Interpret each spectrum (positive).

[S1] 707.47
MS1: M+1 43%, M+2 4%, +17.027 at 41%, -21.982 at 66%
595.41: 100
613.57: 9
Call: Tentatively the lipid PA 35:3 (C38H69O8P, [M+Na]+). Another ion of the same compound would help confirm this. Estimated probability 0.58. It comes off at 2793 s. CE 35.

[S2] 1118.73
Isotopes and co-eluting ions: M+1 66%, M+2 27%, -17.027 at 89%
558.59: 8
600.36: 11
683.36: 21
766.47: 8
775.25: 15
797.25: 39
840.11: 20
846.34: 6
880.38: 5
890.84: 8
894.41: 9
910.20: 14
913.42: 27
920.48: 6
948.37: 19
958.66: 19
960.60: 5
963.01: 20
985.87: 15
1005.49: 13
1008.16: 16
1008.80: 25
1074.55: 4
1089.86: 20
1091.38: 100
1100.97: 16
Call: Tentative composition C60H96N9O11+. Another ion of the same compound would help confirm this. It comes off at 2792 s. CE 35.

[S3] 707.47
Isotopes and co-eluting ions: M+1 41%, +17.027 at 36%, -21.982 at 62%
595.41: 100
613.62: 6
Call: Tentatively the lipid PA 35:3 (C38H69O8P, [M+Na]+). Another ion of the same compound would help confirm this. Estimated probability 0.66. It comes off at 2787 s. CE 35.

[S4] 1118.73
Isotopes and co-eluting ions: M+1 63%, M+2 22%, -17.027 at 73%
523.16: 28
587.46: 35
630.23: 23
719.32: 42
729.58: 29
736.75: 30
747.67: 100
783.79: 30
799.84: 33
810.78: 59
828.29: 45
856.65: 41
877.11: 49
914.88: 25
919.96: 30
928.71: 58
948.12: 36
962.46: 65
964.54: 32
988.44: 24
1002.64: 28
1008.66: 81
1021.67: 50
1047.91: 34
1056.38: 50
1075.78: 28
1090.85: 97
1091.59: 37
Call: Tentative composition C60H96N9O11+. Another ion of the same compound would help confirm this. It comes off at 2794 s. CE 35.

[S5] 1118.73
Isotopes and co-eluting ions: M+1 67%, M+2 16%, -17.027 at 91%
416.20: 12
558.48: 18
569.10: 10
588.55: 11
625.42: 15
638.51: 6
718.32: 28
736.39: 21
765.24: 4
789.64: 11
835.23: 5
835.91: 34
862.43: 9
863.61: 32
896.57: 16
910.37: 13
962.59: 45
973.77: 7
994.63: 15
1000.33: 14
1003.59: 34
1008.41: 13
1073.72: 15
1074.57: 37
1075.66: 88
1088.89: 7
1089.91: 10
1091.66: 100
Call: Tentative composition C60H96N9O11+. Another ion of the same compound would help confirm this. It comes off at 2805 s. CE 35.

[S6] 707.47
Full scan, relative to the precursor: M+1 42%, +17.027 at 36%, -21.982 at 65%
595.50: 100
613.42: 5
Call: Tentative composition C38H69NaO8P+. Another ion of the same compound would help confirm this. It comes off at 2791 s. CE 35.

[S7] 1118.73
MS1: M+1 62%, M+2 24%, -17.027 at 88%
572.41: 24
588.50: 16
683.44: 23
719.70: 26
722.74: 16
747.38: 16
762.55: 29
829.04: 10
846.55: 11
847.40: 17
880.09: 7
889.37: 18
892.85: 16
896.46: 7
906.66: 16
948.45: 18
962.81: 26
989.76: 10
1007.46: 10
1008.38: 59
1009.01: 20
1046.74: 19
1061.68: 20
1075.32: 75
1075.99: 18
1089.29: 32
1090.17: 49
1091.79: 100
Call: Tentative composition C60H96N9O11+. Another ion of the same compound would help confirm this. It comes off at 2801 s. CE 35.

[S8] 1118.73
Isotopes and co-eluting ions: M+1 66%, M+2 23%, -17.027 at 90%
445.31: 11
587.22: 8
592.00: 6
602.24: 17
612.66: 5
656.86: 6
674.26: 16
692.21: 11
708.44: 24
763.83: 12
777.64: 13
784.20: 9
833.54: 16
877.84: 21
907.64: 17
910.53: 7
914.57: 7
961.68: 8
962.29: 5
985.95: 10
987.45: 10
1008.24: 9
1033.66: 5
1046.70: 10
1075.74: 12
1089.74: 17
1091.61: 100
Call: Tentative composition C60H96N9O11+. Another ion of the same compound would help confirm this. It comes off at 2799 s. CE 35.

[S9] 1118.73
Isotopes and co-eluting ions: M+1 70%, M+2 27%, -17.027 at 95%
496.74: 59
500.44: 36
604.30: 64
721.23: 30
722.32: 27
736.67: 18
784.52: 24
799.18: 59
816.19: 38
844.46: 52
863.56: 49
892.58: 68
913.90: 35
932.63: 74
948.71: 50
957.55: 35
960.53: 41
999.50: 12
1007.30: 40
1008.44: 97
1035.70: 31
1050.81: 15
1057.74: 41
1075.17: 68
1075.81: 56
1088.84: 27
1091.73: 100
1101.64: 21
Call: Tentative composition C60H96N9O11+. Another ion of the same compound would help confirm this. It comes off at 2784 s. CE 35.

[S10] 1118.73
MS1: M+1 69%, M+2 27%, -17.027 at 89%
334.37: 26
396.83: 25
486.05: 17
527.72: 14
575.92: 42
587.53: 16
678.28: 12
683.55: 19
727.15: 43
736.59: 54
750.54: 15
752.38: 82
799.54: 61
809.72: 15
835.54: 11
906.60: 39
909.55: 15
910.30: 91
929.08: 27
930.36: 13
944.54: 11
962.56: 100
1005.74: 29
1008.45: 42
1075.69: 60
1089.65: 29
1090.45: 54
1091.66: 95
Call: Ion formula C60H96N9O11+; adduct and structure open. Another ion of the same compound would help confirm this. It comes off at 2803 s. CE 35.

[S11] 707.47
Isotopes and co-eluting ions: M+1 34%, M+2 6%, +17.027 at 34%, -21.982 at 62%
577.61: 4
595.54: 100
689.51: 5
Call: Tentative composition C38H69NaO8P+. Another ion of the same compound would help confirm this. It comes off at 2789 s. CE 35.

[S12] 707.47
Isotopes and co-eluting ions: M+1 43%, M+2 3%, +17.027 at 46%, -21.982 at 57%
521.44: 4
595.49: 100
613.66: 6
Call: Tentatively the lipid PA 35:3 (C38H69O8P, [M+Na]+). Another ion of the same compound would help confirm this. Estimated probability 0.66. It comes off at 2784 s. CE 35.

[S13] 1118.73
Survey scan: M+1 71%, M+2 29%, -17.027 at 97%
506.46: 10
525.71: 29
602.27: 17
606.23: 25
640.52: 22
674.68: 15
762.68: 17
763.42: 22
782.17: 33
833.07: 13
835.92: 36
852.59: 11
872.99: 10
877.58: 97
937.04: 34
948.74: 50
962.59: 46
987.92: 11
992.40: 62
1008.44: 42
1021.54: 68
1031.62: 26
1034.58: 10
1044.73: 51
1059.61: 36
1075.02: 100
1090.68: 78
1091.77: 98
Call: Tentative composition C60H96N9O11+. Another ion of the same compound would help confirm this. It comes off at 2797 s. CE 35.

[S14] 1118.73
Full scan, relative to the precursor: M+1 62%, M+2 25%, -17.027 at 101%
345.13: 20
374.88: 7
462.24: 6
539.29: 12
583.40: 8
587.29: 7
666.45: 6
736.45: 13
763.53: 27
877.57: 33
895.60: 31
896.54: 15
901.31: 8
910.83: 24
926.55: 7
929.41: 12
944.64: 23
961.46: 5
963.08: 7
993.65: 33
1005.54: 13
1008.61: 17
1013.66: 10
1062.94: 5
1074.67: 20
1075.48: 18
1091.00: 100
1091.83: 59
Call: Tentative composition C60H96N9O11+. Another ion of the same compound would help confirm this. Estimated probability 0.66. It comes off at 2796 s. CE 35.

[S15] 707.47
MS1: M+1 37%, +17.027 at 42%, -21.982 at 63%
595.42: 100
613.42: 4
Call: Tentative composition C38H69NaO8P+. Another ion of the same compound would help confirm this. It comes off at 2785 s. CE 35.

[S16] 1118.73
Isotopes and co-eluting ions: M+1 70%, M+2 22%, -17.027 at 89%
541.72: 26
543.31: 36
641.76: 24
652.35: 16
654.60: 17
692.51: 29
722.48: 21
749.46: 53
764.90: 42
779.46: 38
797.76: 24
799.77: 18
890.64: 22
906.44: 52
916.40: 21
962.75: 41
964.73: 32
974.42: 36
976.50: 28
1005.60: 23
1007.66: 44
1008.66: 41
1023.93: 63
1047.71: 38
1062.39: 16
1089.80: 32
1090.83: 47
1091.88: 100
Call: Tentative composition C60H96N9O11+. Another ion of the same compound would help confirm this. It comes off at 2788 s. CE 35.

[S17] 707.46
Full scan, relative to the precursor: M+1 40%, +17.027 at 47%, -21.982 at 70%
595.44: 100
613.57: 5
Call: Tentative composition C38H69NaO8P+. Another ion of the same compound would help confirm this. Estimated probability 0.52. It comes off at 2797 s. CE 35.

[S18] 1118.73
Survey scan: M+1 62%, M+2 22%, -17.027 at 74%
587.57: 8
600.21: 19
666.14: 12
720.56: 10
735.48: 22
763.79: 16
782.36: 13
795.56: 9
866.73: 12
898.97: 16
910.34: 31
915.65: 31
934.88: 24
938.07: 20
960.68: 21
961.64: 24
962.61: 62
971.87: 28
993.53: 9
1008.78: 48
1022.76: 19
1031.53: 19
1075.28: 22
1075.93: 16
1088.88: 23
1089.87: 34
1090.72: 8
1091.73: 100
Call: Tentative composition C60H96N9O11+. Another ion of the same compound would help confirm this. It comes off at 2807 s. CE 35.

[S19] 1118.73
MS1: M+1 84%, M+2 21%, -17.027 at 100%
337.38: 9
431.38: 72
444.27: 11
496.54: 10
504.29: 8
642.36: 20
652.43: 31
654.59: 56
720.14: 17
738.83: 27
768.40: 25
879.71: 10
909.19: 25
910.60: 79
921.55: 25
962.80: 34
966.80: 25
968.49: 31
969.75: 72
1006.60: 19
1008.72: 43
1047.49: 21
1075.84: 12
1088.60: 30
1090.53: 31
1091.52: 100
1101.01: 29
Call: Tentative composition C60H96N9O11+. Another ion of the same compound would help confirm this. It comes off at 2786 s. CE 35.

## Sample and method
Species named by the depositors: Brassica oleracea var. capitata
MS platform: LTQ-FT (Thermo Fisher Scientific)
Sample metadata: cultivar: Kinkei201gou; organism: Brassica oleracea var. capitata; tissue: leaf
Dataset: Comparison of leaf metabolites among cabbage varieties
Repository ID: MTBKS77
